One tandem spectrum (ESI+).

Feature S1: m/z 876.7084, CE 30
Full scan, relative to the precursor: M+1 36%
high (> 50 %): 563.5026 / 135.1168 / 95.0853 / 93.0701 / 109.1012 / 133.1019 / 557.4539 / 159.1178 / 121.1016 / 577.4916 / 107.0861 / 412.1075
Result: Tentative composition C56H94NO6+. tR 19.5 min.
Assigned peaks: 93.0701 C7H9+; 95.0853 C7H11+; 107.0861 C8H11+; 109.1012 C8H13+; 121.1016 C9H13+; 133.1019 C10H13+; 135.1168 C10H15+; 557.4539 C36H61O4+; 563.5026 C36H67O4+

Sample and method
Organism or sample type: Caenorhabditis elegans
MS platform: Thermo Orbitrap ID-X Tribrid
Sample metadata: genotype: osm-8(dr170) ptr-23(dr180) double mutant; time: day 1 adult; medium: NGM plates with OP50, 51 mM NaCl; material: whole worms (day 1 adults); method: positive mode lipidomics, C18; sample source: C.Elegans tissue
Study: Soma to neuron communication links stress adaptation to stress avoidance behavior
